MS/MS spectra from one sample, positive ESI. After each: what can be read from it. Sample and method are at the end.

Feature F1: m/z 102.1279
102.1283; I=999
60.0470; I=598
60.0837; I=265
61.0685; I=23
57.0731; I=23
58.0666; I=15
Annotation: Best ion formula, uncertain: C6H16N+. Retention time: 263 s.

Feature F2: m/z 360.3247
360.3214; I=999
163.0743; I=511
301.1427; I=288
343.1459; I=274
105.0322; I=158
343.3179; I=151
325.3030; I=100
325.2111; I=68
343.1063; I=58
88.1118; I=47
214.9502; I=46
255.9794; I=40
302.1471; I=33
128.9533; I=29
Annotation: Composition C22H43NNaO+; not identified further. This ion alone may not settle the call. Retention time: 264 s.

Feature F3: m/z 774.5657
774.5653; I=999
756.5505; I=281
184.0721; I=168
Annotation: Likely the lipid PC 34:2;O (C42H80NO9P, [M+H]+). Retention time: 265 s.
Annotated peaks: 184.0721 C5H15NO4P+; 756.5505 C42H79NO8P+; 774.5653 C42H81NO9P+ precursor

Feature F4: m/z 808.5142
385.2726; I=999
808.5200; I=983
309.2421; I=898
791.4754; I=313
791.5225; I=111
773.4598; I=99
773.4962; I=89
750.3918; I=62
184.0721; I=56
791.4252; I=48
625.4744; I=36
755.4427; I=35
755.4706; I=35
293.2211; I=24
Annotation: No confident formula. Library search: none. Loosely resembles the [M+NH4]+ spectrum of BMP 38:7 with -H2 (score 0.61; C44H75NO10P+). Retention time: 265 s.

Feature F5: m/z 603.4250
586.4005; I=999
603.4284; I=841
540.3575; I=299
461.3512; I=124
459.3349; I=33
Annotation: Mass differences fit NH3 to 586.4005. Tentative formulas, best first: C37H55N4O3+ (score 0.17, explains 91%). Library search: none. Retention time: 267 s.

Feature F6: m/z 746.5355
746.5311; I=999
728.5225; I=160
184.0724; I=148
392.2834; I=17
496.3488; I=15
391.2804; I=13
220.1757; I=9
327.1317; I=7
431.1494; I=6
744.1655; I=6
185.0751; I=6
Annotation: Likely the lipid PC 32:2;O (C40H76NO9P, [M+H]+). Retention time: 268 s.
Annotated peaks: 184.0724 C5H15NO4P+; 728.5225 C40H75NO8P+; 746.5311 C40H77NO9P+ precursor

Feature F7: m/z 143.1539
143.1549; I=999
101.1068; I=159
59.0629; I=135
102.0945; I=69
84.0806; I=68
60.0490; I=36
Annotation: Ion C8H19N2+, likely [M+H]+ of C8H18N2; structure open. Retention time: 268 s.

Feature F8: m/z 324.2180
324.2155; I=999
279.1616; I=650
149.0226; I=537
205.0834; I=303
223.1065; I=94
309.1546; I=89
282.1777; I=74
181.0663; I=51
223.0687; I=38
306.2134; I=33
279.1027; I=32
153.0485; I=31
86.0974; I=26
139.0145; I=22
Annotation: Best ion formula, uncertain: C18H30NO4+. This spectrum alone may not be enough to confirm it. Retention time: 269 s.

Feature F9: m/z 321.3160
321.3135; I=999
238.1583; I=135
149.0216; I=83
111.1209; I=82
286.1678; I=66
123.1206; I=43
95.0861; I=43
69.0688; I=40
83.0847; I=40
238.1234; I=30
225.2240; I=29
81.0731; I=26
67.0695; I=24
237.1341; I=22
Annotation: Best ion formula, uncertain: C22H41O+. A better scan would help confirm this. Retention time: 271 s.

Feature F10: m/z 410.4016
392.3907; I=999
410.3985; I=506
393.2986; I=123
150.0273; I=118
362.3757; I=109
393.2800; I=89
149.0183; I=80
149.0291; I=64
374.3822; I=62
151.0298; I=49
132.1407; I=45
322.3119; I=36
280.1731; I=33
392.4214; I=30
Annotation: A weak lead: SPB 26:2;O2, C26H51NO2, [M+H]+. Retention time: 272 s.
Annotated peaks: 362.3757 C25H48N+; 392.3907 C26H50NO+; 410.3985 C26H52NO2+ precursor

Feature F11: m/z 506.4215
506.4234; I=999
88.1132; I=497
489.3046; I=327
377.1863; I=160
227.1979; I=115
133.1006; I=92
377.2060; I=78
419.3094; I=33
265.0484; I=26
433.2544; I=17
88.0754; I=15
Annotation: By mass alone: 133.1006 C10H13+, 88.1132 C5H14N+. No confident formula. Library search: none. Retention time: 279 s.

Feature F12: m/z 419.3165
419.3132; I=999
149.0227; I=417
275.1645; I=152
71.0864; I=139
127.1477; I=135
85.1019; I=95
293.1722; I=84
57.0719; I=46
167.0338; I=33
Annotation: Likely Diisononyl phthalate, CC(C)CCCCCCOC(=O)c1ccccc1C(=O)OCCCCCCC(C)C or a close isomer (C26H42O4, [M+H]+). Class: Benzene and substituted derivatives. Retention time: 281 s.
Possible structures for C26H42O4 [M+H]+ (probability): 0.76 Diisononyl phthalate, CC(C)CCCCCCOC(=O)c1ccccc1C(=O)OCCCCCCC(C)C; 0.08 Bis(3,5,5-trimethylhexyl) phthalate, CC(CCOC(=O)c1ccccc1C(=O)OCCC(C)CC(C)(C)C)CC(C)(C)C; 0.16 not listed
Annotated peaks: 71.0864 C5H11+; 85.1019 C6H13+; 127.1477 C9H19+; 149.0227 C8H5O3+; 167.0338 C8H7O4+; 275.1645 C17H23O3+; 419.3132 C26H43O4+ precursor

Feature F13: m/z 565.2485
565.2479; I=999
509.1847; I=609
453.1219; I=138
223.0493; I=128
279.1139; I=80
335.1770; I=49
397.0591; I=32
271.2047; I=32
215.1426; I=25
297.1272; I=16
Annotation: Best ion formula, uncertain: C29H43O7P2+. Retention time: 282 s.
Annotated peaks: 215.1426 C15H19O+; 223.0493 C4H17O6P2+; 271.2047 C19H27O+; 397.0591 C17H19O7P2+; 453.1219 C21H27O7P2+; 509.1847 C25H35O7P2+; 565.2479 C29H43O7P2+ precursor

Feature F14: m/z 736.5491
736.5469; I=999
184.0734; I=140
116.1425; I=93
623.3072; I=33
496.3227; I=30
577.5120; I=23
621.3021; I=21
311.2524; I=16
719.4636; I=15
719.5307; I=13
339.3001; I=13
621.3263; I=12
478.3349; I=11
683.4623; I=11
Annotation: By mass alone: 116.1425 C7H18N+. No confident formula. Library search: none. Retention time: 283 s.

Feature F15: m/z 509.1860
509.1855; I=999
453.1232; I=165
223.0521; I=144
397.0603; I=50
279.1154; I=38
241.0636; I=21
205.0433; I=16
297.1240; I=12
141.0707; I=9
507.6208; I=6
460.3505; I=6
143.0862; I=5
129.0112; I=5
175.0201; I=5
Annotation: Reads as metal adduct ion. Retention time: 284 s.

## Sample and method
Species: Homo sapiens
Study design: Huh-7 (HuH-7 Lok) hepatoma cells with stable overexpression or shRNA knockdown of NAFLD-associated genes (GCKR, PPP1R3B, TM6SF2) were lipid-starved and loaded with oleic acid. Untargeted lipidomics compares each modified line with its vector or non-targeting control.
Genotype: PPP1R3B knockdown (shRNA 2640)
Medium: delipidated serum DMEM
Treatment: oleic acid 200 uM
Time: 24 h
Method: positive mode QTOF lipidomics
Material: cultured hepatoma cells
Strain: HuH-7 Lok
Project: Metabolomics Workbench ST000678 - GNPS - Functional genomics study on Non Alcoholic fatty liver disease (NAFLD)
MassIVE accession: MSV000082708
